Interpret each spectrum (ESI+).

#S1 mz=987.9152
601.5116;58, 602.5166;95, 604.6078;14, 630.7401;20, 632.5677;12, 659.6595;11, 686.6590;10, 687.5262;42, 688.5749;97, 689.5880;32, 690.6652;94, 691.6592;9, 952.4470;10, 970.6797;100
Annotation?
Tentative composition C63H120NO6+. The selected precursor is its M+1 isotope peak. tR 27.6 min.

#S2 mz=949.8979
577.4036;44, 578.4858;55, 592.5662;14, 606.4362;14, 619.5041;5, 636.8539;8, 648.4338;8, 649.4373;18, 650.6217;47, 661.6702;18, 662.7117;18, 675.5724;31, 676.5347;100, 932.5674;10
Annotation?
The ion is C60H118NO6+. The selected precursor is its M+1 isotope peak. tR 27.6 min.

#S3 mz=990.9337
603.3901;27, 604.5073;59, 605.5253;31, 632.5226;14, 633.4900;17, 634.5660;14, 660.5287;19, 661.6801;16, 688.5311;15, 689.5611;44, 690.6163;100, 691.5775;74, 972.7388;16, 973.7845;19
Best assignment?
Tentative composition C63H122NO6+. The selected precursor is its M+2 isotope peak. tR 27.8 min.

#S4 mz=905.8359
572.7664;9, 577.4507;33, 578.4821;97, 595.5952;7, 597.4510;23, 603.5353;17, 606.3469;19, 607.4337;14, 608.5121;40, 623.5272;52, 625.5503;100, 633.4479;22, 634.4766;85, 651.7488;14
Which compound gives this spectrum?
Tentative composition C57H110NO6+. The selected precursor is its M+1 isotope peak. tR 27.8 min.

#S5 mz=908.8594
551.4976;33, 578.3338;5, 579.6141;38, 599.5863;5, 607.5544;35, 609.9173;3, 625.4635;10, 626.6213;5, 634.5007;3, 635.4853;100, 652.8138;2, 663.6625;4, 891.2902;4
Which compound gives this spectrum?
Tentative composition C57H114NO6+. Some main peaks are unassigned, so the spectrum may be mixed. tR 27.8 min.

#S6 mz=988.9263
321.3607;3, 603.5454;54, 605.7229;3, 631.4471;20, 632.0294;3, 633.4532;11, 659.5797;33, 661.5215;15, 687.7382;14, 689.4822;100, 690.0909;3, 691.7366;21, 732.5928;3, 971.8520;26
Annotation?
Tentative composition C63H122NO6+. Some main peaks are unassigned, so the spectrum may be mixed. tR 27.8 min.

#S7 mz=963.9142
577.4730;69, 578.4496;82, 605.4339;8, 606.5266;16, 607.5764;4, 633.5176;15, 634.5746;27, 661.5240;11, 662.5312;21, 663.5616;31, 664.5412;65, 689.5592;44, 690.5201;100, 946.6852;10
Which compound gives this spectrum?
Tentative composition C61H120NO6+. The selected precursor is its M+1 isotope peak. tR 28.0 min.

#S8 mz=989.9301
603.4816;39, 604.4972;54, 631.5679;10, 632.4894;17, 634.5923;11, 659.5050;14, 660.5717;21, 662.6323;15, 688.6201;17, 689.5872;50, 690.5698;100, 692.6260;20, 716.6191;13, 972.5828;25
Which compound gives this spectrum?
Tentative composition C63H122NO6+. The selected precursor is its M+1 isotope peak. tR 28.2 min.

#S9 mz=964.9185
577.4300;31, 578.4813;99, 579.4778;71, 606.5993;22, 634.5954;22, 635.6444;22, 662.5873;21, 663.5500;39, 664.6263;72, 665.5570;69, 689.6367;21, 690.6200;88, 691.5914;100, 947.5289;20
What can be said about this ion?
Tentative composition C61H120NO6+. The selected precursor is its M+2 isotope peak. tR 28.3 min.

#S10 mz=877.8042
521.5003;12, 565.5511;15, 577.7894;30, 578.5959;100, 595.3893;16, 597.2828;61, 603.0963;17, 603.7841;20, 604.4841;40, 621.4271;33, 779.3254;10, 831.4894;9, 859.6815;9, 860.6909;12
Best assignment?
Tentative composition C55H106NO6+. The selected precursor is its M+1 isotope peak. tR 28.6 min.

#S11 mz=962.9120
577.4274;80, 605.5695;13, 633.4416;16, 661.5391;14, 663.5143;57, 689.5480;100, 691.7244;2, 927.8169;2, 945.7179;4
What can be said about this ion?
Tentative composition C61H120NO6+. Some main peaks are unassigned, so the spectrum may be mixed. tR 28.8 min.

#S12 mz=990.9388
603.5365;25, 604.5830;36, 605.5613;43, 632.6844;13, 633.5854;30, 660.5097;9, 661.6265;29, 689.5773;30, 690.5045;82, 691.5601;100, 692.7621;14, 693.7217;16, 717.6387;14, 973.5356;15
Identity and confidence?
Tentative composition C63H124NO6+. Some main peaks are unassigned, so the spectrum may be mixed. tR 28.8 min.

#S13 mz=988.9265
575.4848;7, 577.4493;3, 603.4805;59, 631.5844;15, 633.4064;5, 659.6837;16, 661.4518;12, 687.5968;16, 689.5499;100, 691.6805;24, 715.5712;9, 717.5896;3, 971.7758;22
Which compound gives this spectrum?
Tentative composition C63H122NO6+. Some main peaks are unassigned, so the spectrum may be mixed. tR 29.0 min.

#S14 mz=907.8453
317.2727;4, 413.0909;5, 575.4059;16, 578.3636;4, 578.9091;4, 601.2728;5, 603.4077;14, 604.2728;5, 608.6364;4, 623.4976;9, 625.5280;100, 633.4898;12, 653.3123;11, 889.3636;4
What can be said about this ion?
Tentative composition C57H112NO6+. The selected precursor is its M+1 isotope peak. tR 29.1 min.

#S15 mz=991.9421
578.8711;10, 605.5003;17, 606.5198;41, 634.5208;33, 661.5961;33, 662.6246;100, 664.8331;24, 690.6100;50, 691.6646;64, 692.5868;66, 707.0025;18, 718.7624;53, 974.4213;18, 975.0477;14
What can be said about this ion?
Tentative composition C63H124NO6+. The selected precursor is its M+1 isotope peak. tR 29.2 min.

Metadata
Source: Mus musculus
Acquired on: LTQ-FT Thermo Scientific
This injection: material: hepatocyte lipid droplets; method: phospholipid positive mode LC-MS, FT-ICR; genotype: wild type; treatment: fed normal chow diet
Project: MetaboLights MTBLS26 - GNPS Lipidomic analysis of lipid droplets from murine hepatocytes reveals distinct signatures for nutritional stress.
Keywords: murine
